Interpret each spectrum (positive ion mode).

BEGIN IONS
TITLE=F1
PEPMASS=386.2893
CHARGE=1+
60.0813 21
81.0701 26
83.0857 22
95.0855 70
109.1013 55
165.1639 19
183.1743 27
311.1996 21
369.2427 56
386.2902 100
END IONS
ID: Best ion formula, uncertain: C21H40NO5+. Observed at 267 s.
Fragment ions: 60.0813 C3H10N+; 81.0701 C6H9+; 83.0857 C6H11+; 95.0855 C7H11+; 109.1013 C8H13+; 165.1639 C12H21+; 183.1743 C12H23O+; 386.2902 precursor

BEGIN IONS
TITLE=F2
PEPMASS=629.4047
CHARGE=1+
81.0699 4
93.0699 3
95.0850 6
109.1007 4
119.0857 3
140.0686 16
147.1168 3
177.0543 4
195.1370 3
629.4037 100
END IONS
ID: Best ion formula, uncertain: C37H57O8+. This scan alone may not settle the call. Observed at 267 s.
Fragment ions: 81.0699 C6H9+; 93.0699 C7H9+; 95.0850 C7H11+; 109.1007 C8H13+; 119.0857 C9H11+; 147.1168 C11H15+; 177.0543 C10H9O3+; 195.1370 C12H19O2+; 629.4037 precursor

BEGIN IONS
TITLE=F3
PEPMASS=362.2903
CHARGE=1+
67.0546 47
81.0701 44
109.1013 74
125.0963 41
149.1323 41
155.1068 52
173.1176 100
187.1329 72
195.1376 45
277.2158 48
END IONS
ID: Likely formula C19H36O5 ([M+NH4]+, ion C19H40NO5+). Likely class: Fatty Acyls. Observed at 268 s.
Fragment ions: 67.0546 C5H7+; 81.0701 C6H9+; 109.1013 C8H13+; 125.0963 C8H13O+; 149.1323 C11H17+; 155.1068 C9H15O2+; 173.1176 C9H17O3+; 187.1329 C10H19O3+; 195.1376 C12H19O2+; 277.2158 C18H29O2+

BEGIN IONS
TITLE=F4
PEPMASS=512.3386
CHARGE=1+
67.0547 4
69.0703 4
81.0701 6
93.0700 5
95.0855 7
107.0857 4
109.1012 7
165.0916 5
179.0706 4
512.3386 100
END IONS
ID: By mass alone: 109.1012 C8H13+, 107.0857 C8H11+, 95.0855 C7H11+, 93.0700 C7H9+, 81.0701 C6H9+, 69.0703 C5H9+, 67.0547 C5H7+. Candidate ion formulas, none certain: C31H46NO5+ (score 0.33, explains 96%). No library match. Observed at 268 s.

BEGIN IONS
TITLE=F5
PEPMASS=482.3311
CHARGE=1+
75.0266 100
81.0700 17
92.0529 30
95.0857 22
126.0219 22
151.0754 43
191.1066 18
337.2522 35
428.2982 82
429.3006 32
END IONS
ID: Tentatively CSCCNC(=O)CCC(C)C1CCC2C3C(O)CC4CC(O)CCC4(C)C3CC(O)C12C or a related isomer (C27H47NO4S, [M+H]+). Observed at 269 s.
Fragment ions: 75.0266 C3H7S+; 81.0700 C6H9+; 92.0529 C3H10NS+; 95.0857 C7H11+; 126.0219 C2H8NO3S+; 151.0754 C9H11O2+; 191.1066 C12H15O2+; 337.2522 C24H33O+; 428.2982 C27H42NOS+
Chance of each structure for C27H47NO4S [M+H]+: CSCCNC(=O)CCC(C)C1CCC2C3C(O)CC4CC(O)CCC4(C)C3CC(O)C12C: 0.40; CSCCNC(=O)CCC(C)C1CCC2C3C(O)C(O)C4CC(O)CCC4(C)C3CCC12C: 0.13; something else: 0.47

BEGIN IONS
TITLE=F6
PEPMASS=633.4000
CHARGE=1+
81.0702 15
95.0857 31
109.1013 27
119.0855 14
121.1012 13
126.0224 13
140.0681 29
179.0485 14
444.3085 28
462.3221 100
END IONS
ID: Best ion formula, uncertain: C36H57O9+. Observed at 269 s.
Fragment ions: 81.0702 C6H9+; 95.0857 C7H11+; 109.1013 C8H13+; 119.0855 C9H11+; 179.0485 C13H7O+

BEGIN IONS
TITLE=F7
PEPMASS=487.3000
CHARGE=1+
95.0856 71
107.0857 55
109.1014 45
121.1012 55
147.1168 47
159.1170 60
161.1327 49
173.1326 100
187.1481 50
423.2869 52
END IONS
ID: By mass alone: 173.1326 C13H17+, 161.1327 C12H17+, 159.1170 C12H15+, 147.1168 C11H15+, 109.1014 C8H13+, 107.0857 C8H11+, 95.0856 C7H11+. Candidate ion formulas, none certain: C24H43N2O8+ (score 0.48, explains 96%). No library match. Observed at 270 s.

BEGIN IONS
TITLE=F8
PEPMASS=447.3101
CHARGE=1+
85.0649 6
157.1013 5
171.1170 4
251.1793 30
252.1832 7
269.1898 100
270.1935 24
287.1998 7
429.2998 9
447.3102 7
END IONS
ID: Likely formula C27H42O5 ([M+H]+, ion C27H43O5+). Likely class: Steroids and steroid derivatives. Observed at 270 s.
Fragment ions: 85.0649 C5H9O+; 157.1013 C12H13+; 171.1170 C13H15+; 269.1898 C19H25O+; 287.1998 C19H27O2+; 429.2998 C27H41O4+; 447.3102 precursor

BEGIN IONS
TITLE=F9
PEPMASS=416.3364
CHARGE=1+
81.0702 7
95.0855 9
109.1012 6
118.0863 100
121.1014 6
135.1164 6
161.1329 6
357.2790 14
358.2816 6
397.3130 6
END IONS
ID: Likely formula C23H45NO5 ([M+H]+, ion C23H46NO5+). This scan alone may not settle the call. Observed at 271 s.
Fragment ions: 81.0702 C6H9+; 95.0855 C7H11+; 109.1012 C8H13+; 118.0863 C5H12NO2+; 135.1164 C10H15+; 161.1329 C12H17+

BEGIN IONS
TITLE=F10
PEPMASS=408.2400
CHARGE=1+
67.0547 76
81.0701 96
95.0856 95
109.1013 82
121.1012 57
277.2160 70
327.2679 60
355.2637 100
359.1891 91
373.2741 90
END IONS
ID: Likely formula C19H34O6S ([M+NH4]+, ion C19H38NO6S+). Observed at 272 s.
Fragment ions: 67.0547 C5H7+; 81.0701 C6H9+; 95.0856 C7H11+; 109.1013 C8H13+; 277.2160 C18H29O2+; 359.1891 C18H31O5S+

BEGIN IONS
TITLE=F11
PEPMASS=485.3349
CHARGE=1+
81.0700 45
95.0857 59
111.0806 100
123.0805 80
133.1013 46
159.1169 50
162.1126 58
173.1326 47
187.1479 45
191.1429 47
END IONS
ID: By mass alone: 173.1326 C13H17+, 159.1169 C12H15+, 133.1013 C10H13+, 95.0857 C7H11+, 81.0700 C6H9+. No confident formula. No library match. Observed at 272 s.

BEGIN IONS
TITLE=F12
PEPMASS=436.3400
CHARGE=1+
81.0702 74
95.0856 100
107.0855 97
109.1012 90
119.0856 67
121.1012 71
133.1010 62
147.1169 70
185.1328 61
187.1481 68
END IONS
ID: Ion formula C26H46NO4+; adduct and structure open. This scan alone may not settle the call. Observed at 272 s.
Fragment ions: 81.0702 C6H9+; 95.0856 C7H11+; 107.0855 C8H11+; 109.1012 C8H13+; 119.0856 C9H11+; 133.1010 C10H13+; 147.1169 C11H15+; 185.1328 C14H17+; 187.1481 C14H19+

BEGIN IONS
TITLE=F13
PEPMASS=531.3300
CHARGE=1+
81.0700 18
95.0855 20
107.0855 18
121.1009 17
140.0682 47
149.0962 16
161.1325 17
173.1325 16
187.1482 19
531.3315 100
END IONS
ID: By mass alone: 173.1325 C13H17+, 161.1325 C12H17+, 107.0855 C8H11+, 95.0855 C7H11+, 81.0700 C6H9+. No confident formula. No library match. Observed at 273 s.

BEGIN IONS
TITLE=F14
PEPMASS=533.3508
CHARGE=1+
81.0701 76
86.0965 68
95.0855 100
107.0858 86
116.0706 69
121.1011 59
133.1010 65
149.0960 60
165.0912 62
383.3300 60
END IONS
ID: By mass alone: 133.1010 C10H13+, 116.0706 C5H10NO2+, 107.0858 C8H11+, 95.0855 C7H11+, 86.0965 C5H12N+, 81.0701 C6H9+. Often a marker: 86.0965 (leucine or isoleucine immonium); isomers are possible. No confident formula. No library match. Observed at 273 s.

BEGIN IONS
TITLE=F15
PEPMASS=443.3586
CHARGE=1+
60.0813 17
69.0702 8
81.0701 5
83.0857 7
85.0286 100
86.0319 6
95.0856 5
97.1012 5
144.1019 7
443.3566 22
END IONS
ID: By mass alone: 97.1012 C7H13+, 85.0286 C4H5O2+, 83.0857 C6H11+, 69.0702 C5H9+, 60.0813 C3H10N+. Often a marker: 85.0286 (the acylcarnitine marker); isomers are possible. Candidate ion formulas, none certain: C23H47N4O4+ (score 0.23, explains 95%). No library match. Observed at 275 s.

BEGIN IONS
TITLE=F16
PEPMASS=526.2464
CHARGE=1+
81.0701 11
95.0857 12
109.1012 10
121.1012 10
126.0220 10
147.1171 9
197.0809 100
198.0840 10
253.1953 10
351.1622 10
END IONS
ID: Best ion formula, uncertain: C26H40NO8S+. This scan alone may not settle the call. Observed at 275 s.
Fragment ions: 81.0701 C6H9+; 95.0857 C7H11+; 109.1012 C8H13+; 126.0220 C2H8NO3S+; 147.1171 C11H15+; 197.0809 C10H13O4+; 253.1953 C19H25+; 351.1622 C19H27O4S+
Chance of each structure for C26H39NO8S [M+H]+: COc1c(O)c(C)c(CC=C(C)CCC=C(C)CCC=C(C)C(=O)NCCS(=O)(=O)O)c(O)c1OC (in silico): 0.10; something else: 0.90

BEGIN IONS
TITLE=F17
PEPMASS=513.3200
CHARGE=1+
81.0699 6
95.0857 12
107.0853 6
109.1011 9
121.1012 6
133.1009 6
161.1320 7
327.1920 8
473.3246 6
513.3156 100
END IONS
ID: By mass alone: 161.1320 C12H17+, 133.1009 C10H13+, 109.1011 C8H13+, 107.0853 C8H11+, 95.0857 C7H11+, 81.0699 C6H9+. No confident formula. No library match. Observed at 275 s.

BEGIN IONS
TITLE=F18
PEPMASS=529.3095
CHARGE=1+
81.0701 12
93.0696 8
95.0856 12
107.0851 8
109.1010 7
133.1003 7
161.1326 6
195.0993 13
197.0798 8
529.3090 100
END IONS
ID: By mass alone: 161.1326 C12H17+, 109.1010 C8H13+, 107.0851 C8H11+, 95.0856 C7H11+, 93.0696 C7H9+, 81.0701 C6H9+. No confident formula. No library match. Observed at 275 s.

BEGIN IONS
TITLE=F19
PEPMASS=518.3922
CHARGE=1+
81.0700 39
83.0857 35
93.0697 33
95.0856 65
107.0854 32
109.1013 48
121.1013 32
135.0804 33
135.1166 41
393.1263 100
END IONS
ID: By mass alone: 135.1166 C10H15+, 109.1013 C8H13+, 107.0854 C8H11+, 95.0856 C7H11+, 93.0697 C7H9+, 83.0857 C6H11+, 81.0700 C6H9+. No confident formula. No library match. Observed at 275 s.

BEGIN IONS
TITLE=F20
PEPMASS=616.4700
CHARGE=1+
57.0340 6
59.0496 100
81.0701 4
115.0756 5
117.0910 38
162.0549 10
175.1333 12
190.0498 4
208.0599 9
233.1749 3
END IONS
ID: Candidate ion formulas, none certain: C34H67NO6P+ (score 0.69, explains 94%). If right, neutral C34H66NO6P, [M+H]+. Under C34H67NO6P+: peaks explained: 175.1333 C9H19O3+, 162.0549 C9H8NO2+, 117.0910 C6H13O2+, 115.0756 C6H11O2+, 59.0496 C3H7O+, 57.0340 C3H5O+. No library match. Observed at 276 s.

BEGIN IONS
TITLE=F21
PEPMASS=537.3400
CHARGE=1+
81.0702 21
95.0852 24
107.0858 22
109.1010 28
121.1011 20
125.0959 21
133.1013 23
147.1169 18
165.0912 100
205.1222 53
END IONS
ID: By mass alone: 147.1169 C11H15+, 133.1013 C10H13+, 109.1010 C8H13+, 107.0858 C8H11+, 95.0852 C7H11+, 81.0702 C6H9+. Candidate ion formulas, none certain: C30H49O8+ (score 0.34, explains 100%). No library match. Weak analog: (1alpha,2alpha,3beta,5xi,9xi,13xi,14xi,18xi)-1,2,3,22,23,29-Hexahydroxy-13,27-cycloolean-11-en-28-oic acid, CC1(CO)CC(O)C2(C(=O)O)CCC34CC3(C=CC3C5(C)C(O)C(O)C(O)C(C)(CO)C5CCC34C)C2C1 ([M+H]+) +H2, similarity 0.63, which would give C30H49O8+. Observed at 276 s.

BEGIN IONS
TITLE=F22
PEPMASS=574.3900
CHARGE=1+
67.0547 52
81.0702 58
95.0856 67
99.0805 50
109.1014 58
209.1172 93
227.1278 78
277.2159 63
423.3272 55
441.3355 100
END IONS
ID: By mass alone: 109.1014 C8H13+, 95.0856 C7H11+, 81.0702 C6H9+, 67.0547 C5H7+. Candidate ion formulas, none certain: C37H52NO4+ (score 0.22, explains 95%). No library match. Observed at 277 s.

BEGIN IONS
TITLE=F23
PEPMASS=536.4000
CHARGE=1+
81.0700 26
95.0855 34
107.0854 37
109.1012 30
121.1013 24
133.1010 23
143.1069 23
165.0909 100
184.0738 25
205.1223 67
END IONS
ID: By mass alone: 133.1010 C10H13+, 109.1012 C8H13+, 107.0854 C8H11+, 95.0855 C7H11+, 81.0700 C6H9+. No confident formula. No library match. Observed at 278 s.

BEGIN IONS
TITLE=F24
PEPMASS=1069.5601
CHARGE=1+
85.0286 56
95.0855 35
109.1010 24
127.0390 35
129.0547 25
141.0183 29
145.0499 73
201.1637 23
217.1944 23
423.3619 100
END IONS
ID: Likely Soyasaponin bg, CC1=C(O)C(=O)CC(OC2CC(C)(C)CC3C4=CCC5C6(C)CCC(OC7OC(C(=O)O)C(O)C(O)C7OC7OC(CO)C(O)C(O)C7OC7OC(C)C(O)C(O)C7O)C(C)(CO)C6CCC5(C)C4(C)CCC23C)O1 or a close isomer (C54H84O21, [M+H]+). This scan alone may not settle the call. Observed at 278 s.
Fragment ions: 85.0286 C4H5O2+; 95.0855 C7H11+; 109.1010 C8H13+; 127.0390 C6H7O3+; 129.0547 C6H9O3+; 141.0183 C6H5O4+; 145.0499 C6H9O4+; 201.1637 C15H21+; 217.1944 C16H25+; 423.3619 C30H47O+
Chance of each structure: Soyasaponin bg, CC1=C(O)C(=O)CC(OC2CC(C)(C)CC3C4=CCC5C6(C)CCC(OC7OC(C(=O)O)C(O)C(O)C7OC7OC(CO)C(O)C(O)C7OC7OC(C)C(O)C(O)C7O)C(C)(CO)C6CCC5(C)C4(C)CCC23C)O1 as [M+H]+: 0.18; Primulic acid, CC1OC(OC2C(OC3CCC4(C)C(CCC5(C)C4CC=C4C6CC(C)(C)CCC6(CO)C(O)CC45C)C3(C)C)OC(C(=O)O)C(OC3OC(COC4OC(CO)C(O)C(O)C4O)C(O)C(O)C3O)C2O)C(O)C(O)C1O as [M+H-2H2O]+: 0.03; something else: 0.79

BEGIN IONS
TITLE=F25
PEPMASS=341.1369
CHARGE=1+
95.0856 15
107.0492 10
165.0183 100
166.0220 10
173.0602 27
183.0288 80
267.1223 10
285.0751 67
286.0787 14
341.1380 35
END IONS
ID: Likely 6-Prenylnaringenin, CC(C)=CCc1c(O)cc2c(c1O)C(=O)CC(c1ccc(O)cc1)O2 or a close isomer (C20H20O5, [M+H]+). Likely class: Flavonoids. Observed at 279 s.
Fragment ions: 95.0856 C7H11+; 107.0492 C7H7O+; 165.0183 C8H5O4+; 173.0602 C11H9O2+; 183.0288 C8H7O5+; 285.0751 C16H13O5+; 341.1380 precursor
Chance of each structure for C20H20O5 [M+H]+: 8-Prenylnaringenin, CC(C)=CCc1c(O)cc(O)c2c1OC(c1ccc(O)cc1)CC2=O: 0.30; 6-Prenylnaringenin, CC(C)=CCc1c(O)cc2c(c1O)C(=O)CC(c1ccc(O)cc1)O2: 0.21; something else: 0.49

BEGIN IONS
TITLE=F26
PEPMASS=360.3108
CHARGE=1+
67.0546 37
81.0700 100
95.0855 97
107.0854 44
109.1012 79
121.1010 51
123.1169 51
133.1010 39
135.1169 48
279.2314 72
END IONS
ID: Likely formula C20H38O4 ([M+NH4]+, ion C20H42NO4+). Observed at 280 s.
Fragment ions: 67.0546 C5H7+; 81.0700 C6H9+; 95.0855 C7H11+; 107.0854 C8H11+; 109.1012 C8H13+; 123.1169 C9H15+; 133.1010 C10H13+; 135.1169 C10H15+; 279.2314 C18H31O2+

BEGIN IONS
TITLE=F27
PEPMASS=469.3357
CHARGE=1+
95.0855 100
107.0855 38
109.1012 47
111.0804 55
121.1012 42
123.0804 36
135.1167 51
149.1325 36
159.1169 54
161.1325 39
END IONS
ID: Best ion formula, uncertain: C24H45N4O5+. This spectrum alone may not be enough to confirm it. Observed at 281 s.
Fragment ions: 95.0855 C7H11+; 107.0855 C8H11+; 109.1012 C8H13+; 111.0804 C7H11O+; 123.0804 C8H11O+; 135.1167 C10H15+; 149.1325 C11H17+; 159.1169 C12H15+; 161.1325 C12H17+

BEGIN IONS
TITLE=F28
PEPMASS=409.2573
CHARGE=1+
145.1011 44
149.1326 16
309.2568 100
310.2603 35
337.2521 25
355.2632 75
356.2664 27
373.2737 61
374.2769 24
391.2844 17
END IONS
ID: Best ion formula, uncertain: C21H38NaO6+. This scan alone may not settle the call. Much of the strong signal is not assigned to this ion. Observed at 282 s.

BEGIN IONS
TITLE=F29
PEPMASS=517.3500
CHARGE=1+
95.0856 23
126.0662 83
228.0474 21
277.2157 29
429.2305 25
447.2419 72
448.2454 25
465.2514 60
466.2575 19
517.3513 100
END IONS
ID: Likely formula C29H50O6 ([M+Na]+, ion C29H50NaO6+). Likely class: Prenol lipids. This ion alone may not settle the call. Observed at 282 s.
Fragment ions: 95.0856 C7H11+; 517.3513 precursor

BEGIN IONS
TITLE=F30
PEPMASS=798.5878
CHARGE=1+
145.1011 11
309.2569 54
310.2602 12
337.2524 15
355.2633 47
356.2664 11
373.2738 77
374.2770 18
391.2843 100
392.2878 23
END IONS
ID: Likely 12-Ketolithocholic acid, CC(CCC(=O)O)C1CCC2C3CCC4CC(O)CCC4(C)C3CC(=O)C12C or a close isomer (C24H38O4, [2M+NH4]+). Likely class: Steroids and steroid derivatives. This ion alone may not settle the call. Observed at 284 s.
Fragment ions: 145.1011 C11H13+; 309.2569 C23H33+; 337.2524 C24H33O+; 355.2633 C24H35O2+; 373.2738 C24H37O3+; 391.2843 C24H39O4+

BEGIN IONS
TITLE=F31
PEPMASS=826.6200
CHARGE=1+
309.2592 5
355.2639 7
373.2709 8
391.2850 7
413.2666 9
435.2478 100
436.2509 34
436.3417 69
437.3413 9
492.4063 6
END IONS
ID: Best ion formula, uncertain: C50H84NO8+. This ion alone may not settle the call. Observed at 285 s.
Fragment ions: 309.2592 C23H33+; 355.2639 C24H35O2+; 391.2850 C24H39O4+; 413.2666 C26H37O4+; 436.3417 C26H46NO4+; 437.3413 C30H45O2+; 492.4063 C30H54NO4+

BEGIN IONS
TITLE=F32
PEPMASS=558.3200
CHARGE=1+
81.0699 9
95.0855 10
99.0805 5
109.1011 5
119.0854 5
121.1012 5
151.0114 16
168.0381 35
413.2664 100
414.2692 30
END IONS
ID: By mass alone: 95.0855 C7H11+, 81.0699 C6H9+. No confident formula. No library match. Observed at 285 s.

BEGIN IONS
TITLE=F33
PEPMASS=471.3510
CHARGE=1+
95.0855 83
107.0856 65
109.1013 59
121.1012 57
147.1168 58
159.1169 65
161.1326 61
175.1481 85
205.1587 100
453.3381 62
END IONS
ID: By mass alone: 161.1326 C12H17+, 159.1169 C12H15+, 147.1168 C11H15+, 109.1013 C8H13+, 107.0856 C8H11+, 95.0855 C7H11+. Candidate ion formulas, none certain: C27H51O4S+ (score 0.22, explains 100%). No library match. Observed at 285 s.

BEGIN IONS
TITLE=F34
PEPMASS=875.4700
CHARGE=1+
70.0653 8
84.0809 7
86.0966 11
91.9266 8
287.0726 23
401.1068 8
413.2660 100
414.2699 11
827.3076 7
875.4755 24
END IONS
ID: By mass alone: 86.0966 C5H12N+, 84.0809 C5H10N+, 70.0653 C4H8N+. No confident formula. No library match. Observed at 285 s.

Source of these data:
Source: Mus musculus
MS platform: Q Exactive
Preparation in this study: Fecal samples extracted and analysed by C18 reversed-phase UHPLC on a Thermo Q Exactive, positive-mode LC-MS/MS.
This injection: medium: regular chow diet; time: before sleep disruption; strain: C57BL/6N; treatment: sleep disruption; method: C18 RP UHPLC, Q Exactive, positive mode; material: feces; latitude and longitude as deposited: 42.06 N, 87.67 W
Project: ONR MouseStudy
MassIVE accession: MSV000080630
